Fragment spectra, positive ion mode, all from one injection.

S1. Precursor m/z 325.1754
(183.0848 | 7) (182.0814 | 62) [C9H12NO3+ (C7H13NO2 lost)] (165.0742 | 11) (164.0706 | 100) [C9H10NO2+ (C7H15NO3 lost)] (136.0759 | 12) [C8H10NO+ (C8H15NO4 lost)] (126.0915 | 5) [C7H12NO+ (C9H13NO4 lost)] (120.0809 | 2) (86.0964 | 2) (83.0857 | 3)
Interpretation: Ion formula probably C16H25N2O5+. This spectrum alone may not be enough to confirm it. Confidence 0.72. RT = 2.6 min

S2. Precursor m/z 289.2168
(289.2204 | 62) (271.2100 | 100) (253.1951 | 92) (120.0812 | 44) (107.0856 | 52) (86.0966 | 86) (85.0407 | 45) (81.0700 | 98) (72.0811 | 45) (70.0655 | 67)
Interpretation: Mass differences fit 2 H2O to 253.1951. Fragments with one fitting formula: 107.0856 C8H11+, 86.0966 C5H12N+, 81.0700 C6H9+, 72.0811 C4H10N+, 70.0655 C4H8N+. Commonly read as 86.0966 (leucine or isoleucine immonium), 70.0655 (proline immonium), though other structures fit. RT = 2.5 min

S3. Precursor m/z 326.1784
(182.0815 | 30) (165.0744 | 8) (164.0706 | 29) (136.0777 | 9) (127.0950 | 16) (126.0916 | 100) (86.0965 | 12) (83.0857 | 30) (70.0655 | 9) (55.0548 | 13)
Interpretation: Candidate ion formulas, none certain: C17H28NO3S+, score 0.54. If right, neutral C17H27NO3S, [M+H]+. If C17H28NO3S+: assigned ions: 182.0815 C9H12NO3+, 164.0706 C9H10NO2+, 126.0916 C7H12NO+, 86.0965 C5H12N+, 83.0857 C6H11+, 70.0655 C4H8N+, 55.0548 C4H7+. RT = 2.4 min

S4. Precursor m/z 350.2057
(205.0974 | 13) [C11H13N2O2+ (C7H15NO2 lost)] (191.1197 | 15) (188.0710 | 22) [C11H10NO2+ (C7H18N2O2 lost)] (185.1288 | 23) [C9H17N2O2+ (C9H11NO2 lost)] (166.0861 | 14) [C9H12NO2+ (C9H16N2O2 lost)] (157.1337 | 74) [C8H17N2O+ (C10H11NO3 lost)] (120.0810 | 80) [C8H10N+] (86.0966 | 100) [C5H12N+] (72.0811 | 13) [C4H10N+] (70.0655 | 17) [C4H8N+]
Interpretation: C18H28N3O4+; most likely C18H27N3O4 as [M+H]+. No structure assigned. Likely class: Polypeptides. Confidence 0.97. RT = 2.6 min.
Ranked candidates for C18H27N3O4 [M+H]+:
Ala-Ile-Phe, CCC(C)C(NC(=O)C(C)N)C(=O)NC(Cc1ccccc1)C(=O)O, p=8%
Leu-Ala-Phe, CC(C)CC(N)C(=O)NC(C)C(=O)NC(Cc1ccccc1)C(=O)O, p=5%
something else, p=87%

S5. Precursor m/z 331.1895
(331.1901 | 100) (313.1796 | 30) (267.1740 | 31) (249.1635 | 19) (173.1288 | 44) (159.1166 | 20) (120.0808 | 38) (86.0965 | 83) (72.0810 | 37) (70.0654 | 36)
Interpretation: Mass differences fit H2O to 313.1796, CH2O2 + H2O to 267.1740. Fragments with one fitting formula: 159.1166 C12H15+, 120.0808 C8H10N+, 86.0965 C5H12N+, 72.0810 C4H10N+, 70.0654 C4H8N+. Commonly read as 120.0808 (phenylalanine immonium), 86.0965 (leucine or isoleucine immonium), 70.0654 (proline immonium), though other structures fit. RT = 2.4 min

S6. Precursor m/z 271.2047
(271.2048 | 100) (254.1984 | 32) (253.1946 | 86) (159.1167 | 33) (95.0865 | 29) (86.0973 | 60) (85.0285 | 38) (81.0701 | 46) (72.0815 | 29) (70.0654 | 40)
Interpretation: Mass differences fit H2O to 253.1946. Fragments with one fitting formula: 159.1167 C12H15+, 95.0865 C7H11+, 81.0701 C6H9+, 70.0654 C4H8N+. Commonly read as 70.0654 (proline immonium), though other structures fit. RT = 2.5 min

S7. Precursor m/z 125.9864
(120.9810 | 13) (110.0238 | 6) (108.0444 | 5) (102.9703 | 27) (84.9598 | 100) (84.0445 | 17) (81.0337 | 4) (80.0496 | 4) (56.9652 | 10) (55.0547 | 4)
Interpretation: Reads as calcium adduct ion (CaC3H4NO2+). Confidence 0.65. RT = 2.4 min

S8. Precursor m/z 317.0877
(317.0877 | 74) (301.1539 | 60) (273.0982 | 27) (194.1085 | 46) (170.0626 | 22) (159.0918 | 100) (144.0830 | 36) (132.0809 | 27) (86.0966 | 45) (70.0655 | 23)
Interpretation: Ion formula probably C14H13N4O5+. This spectrum alone may not be enough to confirm it. RT = 2.5 min

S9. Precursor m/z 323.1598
(183.0848 | 9) (182.0814 | 87) [C9H12NO3+ (C7H11NO2 lost)] (165.0741 | 10) (164.0705 | 100) [C9H10NO2+ (C7H13NO3 lost)] (136.0759 | 9) [C8H10NO+ (C8H13NO4 lost)] (126.0914 | 5) [C7H12NO+ (C9H11NO4 lost)] (124.0759 | 21) [C7H10NO+ (C9H13NO4 lost)]
Interpretation: Ion formula probably C16H23N2O5+. Confidence 0.51. RT = 2.4 min

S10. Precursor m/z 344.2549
(213.1599 | 18) [C11H21N2O2+ (C6H13NO2 lost)] (204.0632 | 29) (199.1809 | 12) [C11H23N2O+ (C6H11NO3 lost)] (187.1440 | 5) [C9H19N2O2+ (C8H15NO2 lost)] (186.1691 | 6) (185.1651 | 44) [C10H21N2O+ (C7H13NO3 lost)] (87.0996 | 6) (86.0965 | 100) [C5H12N+] (72.0810 | 33) [C4H10N+] (70.0654 | 12) [C4H8N+]
Interpretation: [M+H]+ of C17H33N3O4; a weak lead is Val-Leu-Ile, CCC(C)C(NC(=O)C(CC(C)C)NC(=O)C(N)C(C)C)C(=O)O or something close to it. Confidence 0.51. RT = 2.4 min.
Ranked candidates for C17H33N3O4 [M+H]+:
Val-Ile-Ile, CCC(C)C(NC(=O)C(NC(=O)C(N)C(C)C)C(C)CC)C(=O)O, p=6%
Val-Ile-Leu, CCC(C)C(NC(=O)C(N)C(C)C)C(=O)NC(CC(C)C)C(=O)O, p=4%
Val-Leu-Ile, CCC(C)C(NC(=O)C(CC(C)C)NC(=O)C(N)C(C)C)C(=O)O, p=3%
something else, p=87%

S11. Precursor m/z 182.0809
(165.0745 | 12) (164.0704 | 99) [C9H10NO2+ (H2O lost)] (159.9691 | 12) (155.9751 | 7) (141.9588 | 8) (137.0796 | 10) (136.0759 | 100) [C8H10NO+ (CH2O2 lost)] (131.9744 | 27) (123.0443 | 8) [C7H7O2+ (C2H5NO lost)] (113.9638 | 48)
Interpretation: C9H12NO3+; most likely C9H11NO3 as [M+H]+. No structure assigned. Confidence 0.90. RT = 2.4 min

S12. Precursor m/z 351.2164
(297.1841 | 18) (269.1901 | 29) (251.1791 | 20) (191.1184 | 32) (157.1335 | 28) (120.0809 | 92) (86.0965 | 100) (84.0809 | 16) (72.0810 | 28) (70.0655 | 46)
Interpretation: Mass differences fit 3 H2O to 297.1841. Fragments with one fitting formula: 120.0809 C8H10N+, 86.0965 C5H12N+, 84.0809 C5H10N+, 72.0810 C4H10N+, 70.0655 C4H8N+. Commonly read as 120.0809 (phenylalanine immonium), 86.0965 (leucine or isoleucine immonium), 84.0809 (lysine or pipecolate immonium), though other structures fit. RT = 2.6 min

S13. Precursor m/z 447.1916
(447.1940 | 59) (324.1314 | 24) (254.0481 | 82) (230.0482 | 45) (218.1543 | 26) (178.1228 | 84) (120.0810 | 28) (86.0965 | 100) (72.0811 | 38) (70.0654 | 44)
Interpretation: Fragments with one fitting formula: 120.0810 C8H10N+, 86.0965 C5H12N+, 72.0811 C4H10N+, 70.0654 C4H8N+. Commonly read as 120.0810 (phenylalanine immonium), 86.0965 (leucine or isoleucine immonium), 70.0654 (proline immonium), though other structures fit. RT = 2.5 min

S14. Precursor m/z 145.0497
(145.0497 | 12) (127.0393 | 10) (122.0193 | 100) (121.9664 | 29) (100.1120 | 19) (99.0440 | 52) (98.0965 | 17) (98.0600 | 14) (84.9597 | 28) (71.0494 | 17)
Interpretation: The ion is C6H9O4+. Much of the strong signal is not assigned to this ion. RT = 2.4 min

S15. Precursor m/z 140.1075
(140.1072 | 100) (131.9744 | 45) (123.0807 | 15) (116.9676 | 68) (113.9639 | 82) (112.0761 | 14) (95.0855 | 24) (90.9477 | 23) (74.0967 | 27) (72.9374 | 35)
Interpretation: Ion formula probably C8H14NO+. RT = 2.5 min

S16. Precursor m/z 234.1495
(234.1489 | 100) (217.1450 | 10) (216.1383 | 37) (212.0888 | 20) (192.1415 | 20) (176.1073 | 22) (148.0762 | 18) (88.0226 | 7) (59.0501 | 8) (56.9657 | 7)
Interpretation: The ion is C14H20NO2+. This scan alone may not settle the call. RT = 2.6 min

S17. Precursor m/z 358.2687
(275.0771 | 16) (257.0705 | 4) (227.1758 | 11) [C12H23N2O2+ (C6H13NO2 lost)] (199.1808 | 33) [C11H23N2O+ (C7H13NO3 lost)] (120.0810 | 7) [C8H10N+] (116.0706 | 5) [C5H10NO2+] (87.1006 | 5) (86.0965 | 100) [C5H12N+] (72.0811 | 13) [C4H10N+] (70.0654 | 16) [C4H8N+]
Interpretation: C18H36N3O4+; most likely C18H35N3O4 as [M+H]+. No structure assigned. Confidence 0.94. RT = 2.6 min.
Ranked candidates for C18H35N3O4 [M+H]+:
Leu-leu-leu, CC(C)CC(N)C(=O)NC(CC(C)C)C(=O)NC(CC(C)C)C(=O)O, p=15%
Ile-Ile-Ile, CCC(C)C(N)C(=O)NC(C(=O)NC(C(=O)O)C(C)CC)C(C)CC, p=4%
something else, p=81%

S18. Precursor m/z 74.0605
(74.0603 | 100) [precursor] (71.0300 | 7) (68.5270 | 3) (60.5205 | 2) (59.5216 | 14) (58.0659 | 2) (58.0295 | 5) [C2H4NO+ (CH4 lost)] (57.0339 | 23) [C3H5O+ (NH3 lost)] (56.9654 | 4) (56.0500 | 50) [C3H6N+ (H2O lost)]
Interpretation: C3H8NO+; most likely C3H7NO as [M+H]+. No structure assigned. Confidence 0.99. RT = 2.5 min.
Ranked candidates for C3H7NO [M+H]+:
Aminoacetone, CC(=O)CN, p=27%
Propanamide, CCC(N)=O, p=4%
3-Aminopropanal, NCCC=O, p=3%
something else, p=66%

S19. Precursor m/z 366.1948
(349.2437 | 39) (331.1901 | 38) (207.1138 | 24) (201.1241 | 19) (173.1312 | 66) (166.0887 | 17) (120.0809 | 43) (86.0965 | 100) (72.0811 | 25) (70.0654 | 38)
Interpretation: Fragments with one fitting formula: 120.0809 C8H10N+, 86.0965 C5H12N+, 72.0811 C4H10N+, 70.0654 C4H8N+. Commonly read as 120.0809 (phenylalanine immonium), 86.0965 (leucine or isoleucine immonium), 70.0654 (proline immonium), though other structures fit. RT = 2.4 min

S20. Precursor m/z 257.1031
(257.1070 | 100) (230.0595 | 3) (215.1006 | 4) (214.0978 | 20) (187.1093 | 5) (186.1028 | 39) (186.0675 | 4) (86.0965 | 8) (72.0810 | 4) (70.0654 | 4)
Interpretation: Mass differences fit HNCO to 214.0978. Fragments with one fitting formula: 86.0965 C5H12N+, 70.0654 C4H8N+. Commonly read as 86.0965 (leucine or isoleucine immonium), though other structures fit. Candidate ion formulas, none certain: C13H13N4O2+, score 0.48. RT = 2.4 min

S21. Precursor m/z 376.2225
(263.1390 | 43) [C14H19N2O3+ (C6H11NO lost)] (233.1657 | 10) [C14H21N2O+ (C6H9NO3 lost)] (188.0712 | 12) [C11H10NO2+ (C9H20N2O2 lost)] (183.1499 | 12) [C10H19N2O+ (C10H11NO3 lost)] (126.0223 | 14) (120.0811 | 42) [C8H10N+] (116.0709 | 23) [C5H10NO2+] (86.0966 | 98) [C5H12N+] (72.0810 | 25) [C4H10N+] (70.0655 | 100) [C4H8N+]
Interpretation: C20H30N3O4+; most likely C20H29N3O4 as [M+H]+. No structure assigned. Confidence 0.74. RT = 2.5 min

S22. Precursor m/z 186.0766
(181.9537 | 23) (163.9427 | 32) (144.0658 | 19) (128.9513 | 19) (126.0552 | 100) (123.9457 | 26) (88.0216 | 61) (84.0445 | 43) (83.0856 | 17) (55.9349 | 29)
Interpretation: The ion is C8H12NO4+. RT = 2.5 min

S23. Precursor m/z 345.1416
(345.1425 | 100) [precursor] (213.1599 | 14) (204.0633 | 43) [C9H11NNaO3+ (C7H11NO2 lost)] (199.1807 | 9) (187.1445 | 9) [C9H19N2O2+ (C7H3NaO3 lost)] (185.1652 | 41) (120.0810 | 8) [C8H10N+] (86.0965 | 96) [C5H12N+] (72.0810 | 33) [C4H10N+] (70.0654 | 14) [C4H8N+]
Interpretation: Ion formula probably C16H22N2NaO5+. Another ion of the same compound would help confirm this. Confidence 0.65. RT = 2.4 min

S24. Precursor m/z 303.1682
(181.1054 | 12) (180.1020 | 100) [C10H14NO2+ (C7H9NO lost)] (138.0915 | 3) (124.0759 | 23) [C7H10NO+ (C10H13NO2 lost)] (120.0808 | 2) (96.0808 | 2) (86.0966 | 2)
Interpretation: Ion formula probably C17H23N2O3+. Confidence 0.53. RT = 2.7 min

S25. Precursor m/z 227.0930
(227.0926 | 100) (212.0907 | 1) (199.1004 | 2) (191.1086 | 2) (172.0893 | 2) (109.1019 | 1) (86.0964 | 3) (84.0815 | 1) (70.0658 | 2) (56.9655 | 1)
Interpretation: Ion formula probably C12H11N4O+. This spectrum alone may not be enough to confirm it. RT = 2.6 min

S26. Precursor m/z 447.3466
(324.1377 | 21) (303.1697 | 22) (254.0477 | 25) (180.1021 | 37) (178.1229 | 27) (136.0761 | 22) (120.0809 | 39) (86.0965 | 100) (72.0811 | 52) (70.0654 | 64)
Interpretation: Fragments with one fitting formula: 136.0761 C8H10NO+, 120.0809 C8H10N+, 86.0965 C5H12N+, 72.0811 C4H10N+, 70.0654 C4H8N+. Commonly read as 136.0761 (tyrosine immonium), 120.0809 (phenylalanine immonium), 86.0965 (leucine or isoleucine immonium), though other structures fit. RT = 2.5 min

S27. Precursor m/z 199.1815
(199.1808 | 27) [precursor] (173.1173 | 20) (146.9616 | 32) (135.9457 | 18) (128.9510 | 44) (109.1014 | 38) [C8H13+ (C3H10N2O lost)] (100.0758 | 33) [C5H10NO+ (C6H13N lost)] (86.0966 | 17) [C5H12N+ (C6H11NO lost)] (74.0967 | 100) [C4H12N+ (C7H11NO lost)] (67.0545 | 17) [C5H7+ (C6H16N2O lost)]
Interpretation: C11H23N2O+; most likely C11H22N2O as [M+H]+. No structure assigned. Likely class: Organic carbonic acids and derivatives. This scan alone may not settle the call. Confidence 0.84. RT = 2.6 min.
Ranked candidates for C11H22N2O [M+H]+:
3-cyclohexyl-1,1-diethylurea, CCN(CC)C(=O)NC1CCCCC1, p=13%
3-(cyclopentylmethyl)-1,1-diethylurea, CCN(CC)C(=O)NCC1CCCC1, p=3%
something else, p=84%

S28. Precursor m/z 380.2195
(347.1858 | 18) [C18H25N3O4+•] (283.1692 | 17) [C17H21N3O+•] (265.1586 | 36) [C17H19N3+•] (215.1428 | 23) [C15H19O+ (C4H11N3O4 lost)] (187.1444 | 49) [C9H19N2O2+ (C10H11NO3 lost)] (120.0810 | 33) [C8H10N+] (86.0965 | 100) [C5H12N+] (74.0603 | 19) [C3H8NO+] (72.0811 | 33) [C4H10N+] (70.0654 | 38) [C4H8N+]
Interpretation: [M+H]+ of C19H29N3O5; a weak lead is Thr-Ile-Phe, CCC(C)C(NC(=O)C(N)C(C)O)C(=O)NC(Cc1ccccc1)C(=O)O or something close to it. Likely class: Polypeptides. Confidence 0.52. RT = 2.5 min.
Ranked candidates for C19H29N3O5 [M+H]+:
Ile-Thr-Phe, CCC(C)C(N)C(=O)NC(C(=O)NC(Cc1ccccc1)C(=O)O)C(C)O, p=30%
Leu-Thr-Phe, CC(C)CC(N)C(=O)NC(C(=O)NC(Cc1ccccc1)C(=O)O)C(C)O, p=8%
Thr-Ile-Phe, CCC(C)C(NC(=O)C(N)C(C)O)C(=O)NC(Cc1ccccc1)C(=O)O, p=3%
something else, p=59%

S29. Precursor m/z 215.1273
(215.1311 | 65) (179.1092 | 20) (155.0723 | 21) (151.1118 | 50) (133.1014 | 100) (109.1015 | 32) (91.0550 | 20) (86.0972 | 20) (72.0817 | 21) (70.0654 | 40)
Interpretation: Mass differences fit CH2O2 + H2O to 151.1118. Fragments with one fitting formula: 109.1015 C8H13+, 86.0972 C5H12N+, 72.0817 C4H10N+, 70.0654 C4H8N+. Commonly read as 86.0972 (leucine or isoleucine immonium), 70.0654 (proline immonium), though other structures fit. RT = 2.5 min

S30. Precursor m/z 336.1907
(223.1076 | 12) [C11H15N2O3+ (C6H11NO lost)] (177.1023 | 22) [C10H13N2O+ (C7H13NO3 lost)] (171.1154 | 10) (166.0864 | 19) [C9H12NO2+ (C8H14N2O2 lost)] (132.1022 | 5) [C6H14NO2+] (120.0809 | 36) [C8H10N+] (87.1006 | 6) (86.0965 | 100) [C5H12N+] (72.0810 | 8) [C4H10N+] (70.0654 | 13) [C4H8N+]
Interpretation: [M+H]+ of C17H25N3O4; a weak lead is Ile-Gly-Phe, CCC(C)C(N)C(=O)NCC(=O)NC(Cc1ccccc1)C(=O)O or something close to it. Likely class: Polypeptides. Confidence 0.60. RT = 2.4 min.
Ranked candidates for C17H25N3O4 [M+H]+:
Ile-Gly-Phe, CCC(C)C(N)C(=O)NCC(=O)NC(Cc1ccccc1)C(=O)O, p=60%
Leu-Gly-Phe, CC(C)CC(N)C(=O)NCC(=O)NC(Cc1ccccc1)C(=O)O, p=15%
something else, p=25%

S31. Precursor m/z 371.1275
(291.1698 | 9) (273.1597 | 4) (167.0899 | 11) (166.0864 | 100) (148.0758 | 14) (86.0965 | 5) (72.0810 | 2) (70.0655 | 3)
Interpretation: Fragments with one fitting formula: 86.0965 C5H12N+. Candidate ion formulas, none certain: C16H23N2O6S+, score 0.47. RT = 2.6 min

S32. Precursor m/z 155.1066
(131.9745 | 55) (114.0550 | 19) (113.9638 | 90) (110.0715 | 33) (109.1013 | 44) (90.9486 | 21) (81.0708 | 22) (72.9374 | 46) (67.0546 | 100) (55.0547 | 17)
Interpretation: Mass differences fit CH2O2 to 109.1013. Fragments with one fitting formula: 109.1013 C8H13+, 81.0708 C6H9+, 67.0546 C5H7+, 55.0547 C4H7+. RT = 2.5 min

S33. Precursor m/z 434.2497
(232.1736 | 10) (231.1703 | 61) [C11H23N2O3+] (136.0761 | 12) [C8H10NO+] (126.0552 | 100) [C6H8NO2+] (120.0809 | 9) [C8H10N+] (110.0716 | 8) [C5H8N3+] (86.0965 | 84) [C5H12N+] (84.0445 | 43) [C4H6NO+] (72.0811 | 60) [C4H10N+] (70.0654 | 26) [C4H8N+]
Interpretation: C19H36N3O8+; most likely C19H35N3O8 as [M+H]+. No structure assigned. Confidence 0.88. RT = 2.6 min

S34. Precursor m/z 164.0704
(164.0704 | 28) [precursor] (142.9670 | 6) (141.9802 | 4) (139.9824 | 8) (137.0796 | 11) (136.0759 | 100) [C8H10NO+ (CO lost)] (124.0883 | 4) (120.0809 | 17) [C8H10N+ (CO2 lost)] (116.9675 | 4) (91.0545 | 4)
Interpretation: [M+H-H2O]+ of C9H11NO3; a weak lead is Tyrosine, NC(Cc1ccc(O)cc1)C(=O)O or something close to it. Confidence 0.58. RT = 2.7 min.
Ranked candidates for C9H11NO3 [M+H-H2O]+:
Tyrosine, NC(Cc1ccc(O)cc1)C(=O)O, p=7%
3-Hydroxyphenylalanine, NC(Cc1cccc(O)c1)C(=O)O, p=3%
something else, p=90%

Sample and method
Sample origin: Mus musculus
MS platform: Q-Exactive
Preparation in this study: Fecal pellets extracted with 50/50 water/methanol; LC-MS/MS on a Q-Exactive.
Sample metadata: genotype: LDLR knockout; cage: 4; medium: high-fat diet; latitude and longitude as deposited: 32.84 N, 117.26 W; extract: 50/50 water/methanol; dose: 8 weeks; time: collection 16; material: feces; treatment: room air control; setting: On counter
Dataset: Mouse Fecal Metabolites
Keywords: Mouse, Fecal, Feces
MassIVE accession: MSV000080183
